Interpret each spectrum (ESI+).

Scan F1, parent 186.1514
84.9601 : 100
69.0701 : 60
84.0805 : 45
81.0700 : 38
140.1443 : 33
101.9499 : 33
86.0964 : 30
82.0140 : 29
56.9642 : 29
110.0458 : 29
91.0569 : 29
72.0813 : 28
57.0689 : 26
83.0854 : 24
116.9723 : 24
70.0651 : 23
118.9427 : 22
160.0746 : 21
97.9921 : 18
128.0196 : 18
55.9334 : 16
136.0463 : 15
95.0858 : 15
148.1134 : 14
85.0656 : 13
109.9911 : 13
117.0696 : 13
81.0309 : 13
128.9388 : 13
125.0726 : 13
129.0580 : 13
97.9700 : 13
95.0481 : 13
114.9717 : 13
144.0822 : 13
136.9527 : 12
Precursor loses CH2O2 to 140.1443, C3H9NO2 to 95.0858. Fragments with one fitting formula: 72.0813 C4H10N+. RT 1644 s.

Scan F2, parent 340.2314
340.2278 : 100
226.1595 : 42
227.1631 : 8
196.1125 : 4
Candidate ion formulas, none certain: C22H30NO2+ 0.32. RT 1647 s.

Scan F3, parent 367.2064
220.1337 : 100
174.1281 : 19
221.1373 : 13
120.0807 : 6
Fragments with one fitting formula: 174.1281 C12H16N+, 120.0807 C8H10N+. Candidate ion formulas, none certain: C22H27N2O3+ 0.16. RT 1647 s.

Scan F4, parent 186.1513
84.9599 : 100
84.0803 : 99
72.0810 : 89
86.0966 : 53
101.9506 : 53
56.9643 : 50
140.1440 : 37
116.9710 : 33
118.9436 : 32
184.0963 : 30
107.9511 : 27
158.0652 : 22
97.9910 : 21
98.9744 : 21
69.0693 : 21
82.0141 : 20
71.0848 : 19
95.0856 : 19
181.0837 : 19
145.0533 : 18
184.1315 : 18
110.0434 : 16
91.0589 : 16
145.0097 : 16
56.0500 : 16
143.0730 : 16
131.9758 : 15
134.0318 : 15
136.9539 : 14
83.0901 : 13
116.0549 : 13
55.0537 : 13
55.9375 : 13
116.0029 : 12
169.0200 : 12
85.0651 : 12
Precursor loses CH2O2 to 140.1440, C3H9NO2 to 95.0856. Fragments with one fitting formula: 140.1440 C9H18N+, 56.0500 C3H6N+. RT 1643 s.

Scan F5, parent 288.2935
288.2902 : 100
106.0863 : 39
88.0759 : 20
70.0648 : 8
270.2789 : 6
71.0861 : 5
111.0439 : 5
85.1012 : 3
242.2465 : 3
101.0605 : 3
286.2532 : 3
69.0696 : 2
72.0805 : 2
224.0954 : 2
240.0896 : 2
Best ion formula, uncertain: C17H38NO2+. Confidence 0.70. RT 1645 s.
Annotated peaks: m/z 69.0696 C5H9+; m/z 70.0648 C4H8N+; m/z 71.0861 C5H11+; m/z 72.0805 C4H10N+; m/z 85.1012 C6H13+; m/z 88.0759 C4H10NO+; m/z 101.0605 C5H9O2+; m/z 106.0863 C4H12NO2+; m/z 270.2789 C17H36NO+ (loss of H2O); m/z 288.2902 C17H38NO2+ (precursor)
Possible structures for C17H34O2 [M+NH4]+ (probability): Methyl hexadecanoate, CCCCCCCCCCCCCCCC(=O)OC: 22%; none of these: 78%

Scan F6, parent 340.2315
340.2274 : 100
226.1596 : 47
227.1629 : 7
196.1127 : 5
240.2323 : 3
Candidate ion formulas, none certain: C22H30NO2+ 0.46. RT 1646 s.

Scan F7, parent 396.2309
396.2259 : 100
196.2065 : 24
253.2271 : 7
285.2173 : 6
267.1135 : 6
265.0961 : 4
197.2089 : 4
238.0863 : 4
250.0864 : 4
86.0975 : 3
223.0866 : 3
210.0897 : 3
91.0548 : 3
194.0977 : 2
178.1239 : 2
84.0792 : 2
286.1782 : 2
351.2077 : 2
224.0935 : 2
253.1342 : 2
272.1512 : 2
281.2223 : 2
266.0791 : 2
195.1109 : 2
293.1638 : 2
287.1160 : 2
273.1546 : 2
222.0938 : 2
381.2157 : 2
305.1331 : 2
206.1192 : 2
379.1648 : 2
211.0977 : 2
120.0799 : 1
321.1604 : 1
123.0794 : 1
Ion C21H31N3NaO3+, likely [M+Na]+ of C21H31N3O3; structure open. This ion alone may not settle the call. Confidence 0.78. RT 1634 s.
Annotated peaks: m/z 86.0975 C5H12N+; m/z 91.0548 C7H7+; m/z 195.1109 C8H16N2NaO2+; m/z 196.2065 C13H26N+; m/z 210.0897 C12H13NNaO+; m/z 253.1342 C16H17N2O+; m/z 253.2271 C15H29N2O+; m/z 265.0961 C14H14N2NaO2+; m/z 266.0791 C14H13NNaO3+; m/z 281.2223 C16H29N2O2+; m/z 285.2173 C15H29N2O3+; m/z 286.1782 C16H25NNaO2+; m/z 293.1638 C17H22N2NaO+; m/z 396.2259 C21H31N3NaO3+ (precursor)

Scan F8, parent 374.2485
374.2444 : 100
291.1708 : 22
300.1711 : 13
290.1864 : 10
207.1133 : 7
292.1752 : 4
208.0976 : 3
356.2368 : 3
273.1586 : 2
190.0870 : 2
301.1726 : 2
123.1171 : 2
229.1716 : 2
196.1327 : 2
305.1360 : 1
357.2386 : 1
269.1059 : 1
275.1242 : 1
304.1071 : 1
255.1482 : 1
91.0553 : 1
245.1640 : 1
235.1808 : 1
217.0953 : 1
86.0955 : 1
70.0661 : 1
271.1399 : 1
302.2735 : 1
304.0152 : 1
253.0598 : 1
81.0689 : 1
Ion C21H32N3O3+, likely [M+H]+ of C21H31N3O3; structure open. Confidence 0.81. RT 1633 s.
Annotated peaks: m/z 70.0661 C4H8N+; m/z 91.0553 C7H7+; m/z 123.1171 C9H15+; m/z 190.0870 C11H12NO2+; m/z 196.1327 C11H18NO2+; m/z 207.1133 C11H15N2O2+; m/z 208.0976 C11H14NO3+; m/z 235.1808 C14H23N2O+; m/z 290.1864 C16H24N3O2+ (loss of C5H8O); m/z 291.1708 C16H23N2O3+ (loss of C5H9N); m/z 300.1711 C17H22N3O2+ (loss of C4H10O); m/z 374.2444 C21H32N3O3+ (precursor)

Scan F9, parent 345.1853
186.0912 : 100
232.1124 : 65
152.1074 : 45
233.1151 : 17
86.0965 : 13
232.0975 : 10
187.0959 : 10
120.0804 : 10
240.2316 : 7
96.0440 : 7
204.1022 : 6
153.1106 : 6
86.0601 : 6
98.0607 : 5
Fragments with one fitting formula: 152.1074 C9H14NO+, 120.0804 C8H10N+, 86.0965 C5H12N+, 86.0601 C4H8NO+. Candidate ion formulas, none certain: C19H25N2O4+ 0.09. RT 1635 s.

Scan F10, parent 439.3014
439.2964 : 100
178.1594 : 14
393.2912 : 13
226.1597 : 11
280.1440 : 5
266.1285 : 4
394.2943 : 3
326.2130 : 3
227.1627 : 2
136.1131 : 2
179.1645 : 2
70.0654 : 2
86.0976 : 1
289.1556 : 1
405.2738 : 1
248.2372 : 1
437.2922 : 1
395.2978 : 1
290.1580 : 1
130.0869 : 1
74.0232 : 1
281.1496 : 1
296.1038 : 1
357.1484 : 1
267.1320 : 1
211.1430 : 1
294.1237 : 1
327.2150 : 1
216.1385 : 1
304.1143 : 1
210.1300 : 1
Precursor loses CH2O2 to 393.2912. Fragments with one fitting formula: 130.0869 C6H12NO2+, 74.0232 C2H4NO2+, 70.0654 C4H8N+. RT 1637 s.

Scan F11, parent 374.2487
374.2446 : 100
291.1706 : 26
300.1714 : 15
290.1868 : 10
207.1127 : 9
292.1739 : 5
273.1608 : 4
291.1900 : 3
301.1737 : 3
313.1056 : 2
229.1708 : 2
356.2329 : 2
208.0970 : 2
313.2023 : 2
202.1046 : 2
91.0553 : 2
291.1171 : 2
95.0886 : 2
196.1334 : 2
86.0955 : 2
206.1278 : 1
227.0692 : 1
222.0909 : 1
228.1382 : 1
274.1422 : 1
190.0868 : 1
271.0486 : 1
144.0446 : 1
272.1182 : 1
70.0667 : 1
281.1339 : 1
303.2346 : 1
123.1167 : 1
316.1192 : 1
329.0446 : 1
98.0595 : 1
Ion C21H32N3O3+, likely [M+H]+ of C21H31N3O3; structure open. Confidence 0.80. RT 1635 s.
Annotated peaks: m/z 86.0955 C5H12N+; m/z 91.0553 C7H7+; m/z 98.0595 C5H8NO+; m/z 123.1167 C9H15+; m/z 144.0446 C9H6NO+; m/z 190.0868 C11H12NO2+; m/z 196.1334 C11H18NO2+; m/z 207.1127 C11H15N2O2+; m/z 208.0970 C11H14NO3+; m/z 228.1382 C15H18NO+; m/z 229.1708 C15H21N2+; m/z 273.1608 C16H21N2O2+; m/z 290.1868 C16H24N3O2+ (loss of C5H8O); m/z 291.1706 C16H23N2O3+ (loss of C5H9N); m/z 300.1714 C17H22N3O2+ (loss of C4H10O); m/z 356.2329 C21H30N3O2+ (loss of H2O); m/z 374.2446 C21H32N3O3+ (precursor)

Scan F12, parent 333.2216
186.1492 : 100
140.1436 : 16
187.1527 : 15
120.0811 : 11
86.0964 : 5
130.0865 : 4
Fragments with one fitting formula: 140.1436 C9H18N+, 120.0811 C8H10N+, 86.0964 C5H12N+. Candidate ion formulas, none certain: C19H29N2O3+ 0.39. RT 1642 s.

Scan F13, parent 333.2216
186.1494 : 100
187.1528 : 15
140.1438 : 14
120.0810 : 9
Fragments with one fitting formula: 140.1438 C9H18N+, 120.0810 C8H10N+. Candidate ion formulas, none certain: C19H29N2O3+ 0.21. RT 1640 s.

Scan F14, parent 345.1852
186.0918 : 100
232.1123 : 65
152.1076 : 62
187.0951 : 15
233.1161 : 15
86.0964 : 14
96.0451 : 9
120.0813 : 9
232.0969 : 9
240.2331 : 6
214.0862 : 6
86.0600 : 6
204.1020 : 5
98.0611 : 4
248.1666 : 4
Best ion formula, uncertain: C19H25N2O4+. The call may need more than this one scan. Confidence 0.55. RT 1636 s.
Annotated peaks: m/z 86.0600 C4H8NO+; m/z 86.0964 C5H12N+; m/z 96.0451 C5H6NO+; m/z 98.0611 C5H8NO+; m/z 120.0813 C8H10N+; m/z 152.1076 C9H14NO+; m/z 186.0918 C12H12NO+; m/z 204.1020 C12H14NO2+; m/z 214.0862 C13H12NO2+; m/z 232.0969 C13H14NO3+; m/z 232.1123 C17H14N+

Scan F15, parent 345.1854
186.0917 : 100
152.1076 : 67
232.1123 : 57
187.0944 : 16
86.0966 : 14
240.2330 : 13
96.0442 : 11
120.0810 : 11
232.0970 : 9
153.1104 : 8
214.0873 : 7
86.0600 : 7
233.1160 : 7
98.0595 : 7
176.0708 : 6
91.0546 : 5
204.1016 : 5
Fragments with one fitting formula: 152.1076 C9H14NO+, 120.0810 C8H10N+, 96.0442 C5H6NO+, 86.0966 C5H12N+, 86.0600 C4H8NO+. RT 1638 s.

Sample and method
MS platform: maXis
Preparation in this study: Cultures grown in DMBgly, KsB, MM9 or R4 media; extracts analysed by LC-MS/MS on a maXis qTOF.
Run type: medium control
Medium: MM9
Study: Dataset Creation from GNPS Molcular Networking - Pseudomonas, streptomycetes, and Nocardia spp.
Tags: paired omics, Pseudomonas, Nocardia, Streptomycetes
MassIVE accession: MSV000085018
